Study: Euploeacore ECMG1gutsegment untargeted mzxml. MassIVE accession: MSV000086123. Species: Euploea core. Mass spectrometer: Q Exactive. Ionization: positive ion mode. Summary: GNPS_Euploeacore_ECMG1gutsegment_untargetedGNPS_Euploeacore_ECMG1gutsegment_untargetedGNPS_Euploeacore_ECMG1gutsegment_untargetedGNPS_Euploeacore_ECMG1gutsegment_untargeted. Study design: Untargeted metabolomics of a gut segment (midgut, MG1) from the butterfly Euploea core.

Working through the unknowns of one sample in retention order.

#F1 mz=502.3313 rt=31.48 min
(67.055 | 1.19) C5H7+,(69.070 | 0.70),(71.074 | 1.19),(75.943 | 0.61),(81.070 | 2.78) C6H9+,(83.086 | 0.93),(85.102 | 0.84),(86.097 | 27.05) C5H12N+,(95.086 | 3.04) C7H11+,(109.101 | 1.14) C8H13+,(121.101 | 0.97),(125.000 | 3.46) C2H6O4P+,(135.117 | 0.61),(137.132 | 0.61),(140.004 | 0.68),(163.015 | 8.49) C5H8O4P+,(181.026 | 2.86) C5H10O5P+,(184.073 | 1.86) C5H15NO4P+,(217.990 | 0.65),(228.994 | 1.18),(263.237 | 0.95),(292.722 | 0.65),(304.377 | 0.73),(328.097 | 0.78),(341.306 | 0.67),(375.924 | 1.39),(401.981 | 0.64),(405.737 | 0.65),(405.759 | 0.88),(405.773 | 1.17),(405.934 | 0.71),(410.903 | 0.60),(443.255 | 14.50) C23H40O6P+,(478.329 | 1.17),(479.109 | 1.36),(502.329 | 100.00) C26H49NO6P+ precursor
Annotation?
Best ion formula, uncertain: C26H49NO6P+. Class: Glycerophospholipids. (p = 0.87)

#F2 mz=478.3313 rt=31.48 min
(71.074 | 0.73),(71.086 | 0.93) C5H11+,(81.070 | 0.53),(85.102 | 0.83),(86.097 | 22.13) C5H12N+,(95.086 | 0.95) C7H11+,(109.101 | 0.64),(125.000 | 2.36) C2H6O4P+,(163.015 | 5.49) C5H8O4P+,(181.026 | 2.66) C5H10O5P+,(184.073 | 2.94) C5H15NO4P+,(239.237 | 1.27) C16H31O+,(265.876 | 0.99),(266.873 | 0.83),(267.890 | 0.52),(283.263 | 0.66),(283.887 | 1.20),(284.884 | 0.59),(288.892 | 0.96),(290.905 | 0.73),(304.377 | 0.63),(306.903 | 0.58),(313.922 | 0.59),(337.274 | 1.37) C21H37O3+,(405.656 | 0.58),(405.670 | 0.58),(414.124 | 0.53),(419.255 | 15.41) C21H40O6P+,(478.329 | 100.00) C24H49NO6P+ precursor
Annotation?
Likely the lipid LPC 16:0 (C24H50NO7P, [M+H-H2O]+). (p = 0.80)

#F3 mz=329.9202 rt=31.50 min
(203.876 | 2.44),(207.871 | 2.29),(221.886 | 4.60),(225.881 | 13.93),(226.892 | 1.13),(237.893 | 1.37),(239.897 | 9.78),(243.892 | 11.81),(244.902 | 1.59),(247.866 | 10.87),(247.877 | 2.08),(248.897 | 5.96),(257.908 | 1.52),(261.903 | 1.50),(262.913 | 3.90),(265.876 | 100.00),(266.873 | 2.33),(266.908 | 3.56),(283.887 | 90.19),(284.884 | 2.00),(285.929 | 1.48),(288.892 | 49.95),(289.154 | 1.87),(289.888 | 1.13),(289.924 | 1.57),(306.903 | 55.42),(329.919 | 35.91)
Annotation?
Reads as inorganic or metal-containing ion. (p = 0.80)

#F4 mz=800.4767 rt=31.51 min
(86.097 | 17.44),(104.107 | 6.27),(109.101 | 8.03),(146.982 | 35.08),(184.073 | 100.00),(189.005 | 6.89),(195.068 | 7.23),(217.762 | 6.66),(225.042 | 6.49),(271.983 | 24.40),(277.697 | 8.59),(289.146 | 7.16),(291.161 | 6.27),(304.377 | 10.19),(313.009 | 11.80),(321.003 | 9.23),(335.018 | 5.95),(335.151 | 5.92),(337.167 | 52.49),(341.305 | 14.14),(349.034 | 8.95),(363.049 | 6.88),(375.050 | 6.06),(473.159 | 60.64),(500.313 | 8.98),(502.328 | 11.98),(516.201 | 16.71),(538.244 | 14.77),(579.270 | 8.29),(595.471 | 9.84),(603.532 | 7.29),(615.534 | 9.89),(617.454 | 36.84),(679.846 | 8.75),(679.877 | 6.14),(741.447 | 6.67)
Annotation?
By mass alone: 109.101 C8H13+, 104.107 C5H14NO+, 86.097 C5H12N+.

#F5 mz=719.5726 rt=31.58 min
(81.070 | 1.62),(83.086 | 1.23),(85.102 | 1.37),(86.097 | 1.93),(95.086 | 1.91),(104.107 | 1.28),(184.073 | 100.00) C5H15NO4P+,(215.110 | 13.62),(304.366 | 1.33),(578.522 | 21.78),(578.587 | 4.16) C38H76NO2+
Which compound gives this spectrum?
C39H80N2O7P+; most likely C39H79N2O7P as [M+H]+. No structure assigned. (p = 0.87)

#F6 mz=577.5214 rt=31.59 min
(55.055 | 5.63) C4H7+,(55.963 | 4.87),(57.071 | 22.36) C4H9+,(67.055 | 15.89) C5H7+,(69.071 | 17.90) C5H9+,(69.879 | 5.09),(71.086 | 23.46) C5H11+,(76.003 | 5.01),(81.070 | 28.32) C6H9+,(83.086 | 28.69) C6H11+,(83.107 | 4.76),(85.102 | 21.41) C6H13+,(86.947 | 4.66),(93.070 | 6.68) C7H9+,(95.086 | 38.92) C7H11+,(97.102 | 21.26) C7H13+,(109.101 | 25.02) C8H13+,(111.117 | 12.57) C8H15+,(121.101 | 22.78) C9H13+,(123.117 | 12.82) C9H15+,(131.950 | 5.72),(135.117 | 18.48) C10H15+,(137.133 | 6.93) C10H17+,(149.132 | 15.53) C11H17+,(151.148 | 6.38) C11H19+,(215.182 | 100.00),(221.894 | 4.90),(239.237 | 18.70) C16H31O+,(247.242 | 7.10) C18H31+,(248.062 | 4.90),(265.252 | 13.83) C18H33O+,(322.063 | 5.13),(396.476 | 4.93),(411.654 | 4.97),(538.854 | 4.76),(577.519 | 72.56) C37H69O4+ precursor
Which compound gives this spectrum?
Best ion formula, uncertain: C37H69O4+. (p = 0.83)

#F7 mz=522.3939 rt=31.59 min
(57.923 | 3.78),(66.920 | 4.82),(67.071 | 3.76),(75.951 | 3.83),(75.952 | 3.90),(104.107 | 6.93) C5H14NO+,(148.039 | 3.94),(155.010 | 7.57) C3H8O5P+,(184.073 | 13.04) C5H15NO4P+,(215.172 | 5.89),(215.178 | 6.22),(215.191 | 4.74),(255.936 | 3.85),(264.854 | 4.09),(273.817 | 3.60),(304.377 | 8.96),(322.342 | 4.28),(350.378 | 100.00) C24H48N+,(368.389 | 50.78) C24H50NO+,(375.948 | 3.80),(405.469 | 5.12),(427.483 | 4.67),(448.356 | 17.86) C24H51NO4P+,(462.751 | 3.78),(463.826 | 4.00),(486.777 | 4.25),(504.381 | 30.93) C27H55NO5P+,(513.256 | 3.91),(522.392 | 17.47) C27H57NO6P+ precursor
Identity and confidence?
A weak lead: LPE O-22:1, C27H56NO6P, [M+H]+. (p = 0.87)

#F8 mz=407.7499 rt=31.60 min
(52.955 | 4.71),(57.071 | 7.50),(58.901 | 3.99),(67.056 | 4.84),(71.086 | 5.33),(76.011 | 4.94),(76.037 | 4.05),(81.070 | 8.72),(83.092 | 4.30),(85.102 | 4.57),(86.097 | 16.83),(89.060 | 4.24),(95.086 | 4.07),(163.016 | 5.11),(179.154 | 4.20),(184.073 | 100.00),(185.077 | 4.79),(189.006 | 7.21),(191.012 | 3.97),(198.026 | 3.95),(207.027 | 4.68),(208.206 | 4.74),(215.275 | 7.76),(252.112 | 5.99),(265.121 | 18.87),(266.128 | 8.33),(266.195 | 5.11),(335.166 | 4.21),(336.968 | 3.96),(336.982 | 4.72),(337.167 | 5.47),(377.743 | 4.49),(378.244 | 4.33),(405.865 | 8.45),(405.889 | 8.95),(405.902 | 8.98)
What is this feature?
By mass alone: 86.097 C5H12N+, 81.070 C6H9+, 71.086 C5H11+, 57.071 C4H9+.

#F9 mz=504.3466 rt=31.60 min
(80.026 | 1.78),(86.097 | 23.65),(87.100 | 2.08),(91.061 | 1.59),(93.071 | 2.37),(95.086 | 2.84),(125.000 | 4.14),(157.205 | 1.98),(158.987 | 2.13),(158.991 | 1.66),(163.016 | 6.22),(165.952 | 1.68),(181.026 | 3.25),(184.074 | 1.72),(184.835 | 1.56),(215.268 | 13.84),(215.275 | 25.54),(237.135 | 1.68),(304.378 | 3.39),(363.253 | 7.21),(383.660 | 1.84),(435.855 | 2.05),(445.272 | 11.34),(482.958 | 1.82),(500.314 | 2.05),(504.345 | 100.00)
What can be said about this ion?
Mass differences fit C3H9N to 445.272. By mass alone: 95.086 C7H11+, 93.071 C7H9+, 86.097 C5H12N+.

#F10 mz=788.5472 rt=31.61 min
(57.071 | 1.96),(71.086 | 2.14),(81.070 | 8.22) C6H9+,(82.074 | 2.14),(85.102 | 1.99),(86.097 | 5.53) C5H12N+,(95.086 | 7.87) C7H11+,(96.089 | 2.22),(97.101 | 2.48),(104.107 | 3.09),(123.117 | 2.82),(133.086 | 2.61),(184.073 | 100.00) C5H15NO4P+,(185.076 | 11.91),(217.755 | 2.99),(217.759 | 4.17),(217.764 | 3.59),(217.768 | 2.97),(263.237 | 2.62),(326.384 | 1.99),(337.273 | 2.20),(338.277 | 2.62),(341.305 | 2.18),(342.309 | 2.51),(405.422 | 2.90),(405.439 | 2.27),(405.460 | 2.32),(405.476 | 2.41),(500.312 | 2.53),(502.329 | 2.50),(544.271 | 2.11),(603.534 | 7.18) C39H71O4+,(604.538 | 57.67),(620.847 | 2.12),(679.632 | 2.83),(679.672 | 3.41)
Best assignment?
Best ion formula, uncertain: C42H79NO10P+. Class: Glycerophospholipids. (p = 0.83)

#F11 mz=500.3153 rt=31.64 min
(55.055 | 0.67),(57.986 | 0.60),(60.897 | 0.69),(69.010 | 0.66),(71.073 | 1.01),(81.070 | 0.82),(86.097 | 23.11) C5H12N+,(93.070 | 1.66) C7H9+,(95.086 | 1.44) C7H11+,(104.107 | 0.68),(121.101 | 0.82),(123.943 | 0.65),(125.000 | 3.51) C2H6O4P+,(138.978 | 0.72),(151.164 | 0.67),(163.015 | 6.66) C5H8O4P+,(181.026 | 2.61) C5H10O5P+,(184.073 | 1.37) C5H15NO4P+,(405.260 | 0.89),(405.276 | 0.77),(405.292 | 1.03),(405.306 | 1.23),(425.828 | 1.30),(441.240 | 14.03) C23H38O6P+,(500.313 | 100.00) C26H47NO6P+ precursor
Annotation?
A weak lead: LPC 18:3, C26H48NO7P, [M+H-H2O]+. (p = 0.65)

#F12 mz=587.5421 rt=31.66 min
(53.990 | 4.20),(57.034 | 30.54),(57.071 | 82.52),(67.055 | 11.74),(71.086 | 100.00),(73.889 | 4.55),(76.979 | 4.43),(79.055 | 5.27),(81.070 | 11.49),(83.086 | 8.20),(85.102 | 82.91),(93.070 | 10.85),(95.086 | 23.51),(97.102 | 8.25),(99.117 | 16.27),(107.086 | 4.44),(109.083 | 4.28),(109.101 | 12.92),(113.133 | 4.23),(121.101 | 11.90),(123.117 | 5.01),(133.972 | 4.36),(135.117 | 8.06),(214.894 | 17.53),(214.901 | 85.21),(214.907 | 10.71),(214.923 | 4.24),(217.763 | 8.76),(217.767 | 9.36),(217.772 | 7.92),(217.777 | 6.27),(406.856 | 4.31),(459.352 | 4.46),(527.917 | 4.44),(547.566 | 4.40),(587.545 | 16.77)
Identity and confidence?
By mass alone: 135.117 C10H15+, 123.117 C9H15+, 121.101 C9H13+, 109.101 C8H13+, 99.117 C7H15+, 97.102 C7H13+, 95.086 C7H11+, 93.070 C7H9+, 85.102 C6H13+, 83.086 C6H11+, 81.070 C6H9+, 79.055 C6H7+, 71.086 C5H11+, 67.055 C5H7+, 57.071 C4H9+, 57.034 C3H5O+.

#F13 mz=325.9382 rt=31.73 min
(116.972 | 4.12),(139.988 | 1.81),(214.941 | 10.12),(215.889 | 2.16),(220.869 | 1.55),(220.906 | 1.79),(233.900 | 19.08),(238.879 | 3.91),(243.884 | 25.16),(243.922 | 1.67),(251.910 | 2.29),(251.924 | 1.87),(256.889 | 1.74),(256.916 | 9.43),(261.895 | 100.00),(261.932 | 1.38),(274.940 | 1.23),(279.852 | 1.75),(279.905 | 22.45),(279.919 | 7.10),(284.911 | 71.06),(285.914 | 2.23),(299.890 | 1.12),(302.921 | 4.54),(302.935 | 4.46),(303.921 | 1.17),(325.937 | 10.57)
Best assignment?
Reads as inorganic or metal-containing ion. (p = 0.80)

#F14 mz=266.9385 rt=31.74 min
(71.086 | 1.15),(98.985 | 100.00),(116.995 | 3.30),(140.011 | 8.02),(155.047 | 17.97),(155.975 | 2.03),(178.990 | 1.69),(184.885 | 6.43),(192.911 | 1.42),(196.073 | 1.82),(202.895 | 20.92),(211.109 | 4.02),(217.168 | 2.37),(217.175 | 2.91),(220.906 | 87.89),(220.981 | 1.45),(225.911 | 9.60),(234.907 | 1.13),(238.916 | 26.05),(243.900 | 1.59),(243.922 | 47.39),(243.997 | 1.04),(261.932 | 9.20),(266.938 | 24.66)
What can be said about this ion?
Reads as inorganic or metal-containing ion. (p = 0.80)

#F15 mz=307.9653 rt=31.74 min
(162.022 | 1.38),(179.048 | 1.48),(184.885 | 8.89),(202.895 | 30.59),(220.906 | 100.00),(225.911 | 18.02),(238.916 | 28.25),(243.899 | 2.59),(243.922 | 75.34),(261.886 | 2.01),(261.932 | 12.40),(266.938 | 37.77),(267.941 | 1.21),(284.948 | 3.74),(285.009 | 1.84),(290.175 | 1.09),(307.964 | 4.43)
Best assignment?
Reads as inorganic or metal-containing ion. (p = 0.80)
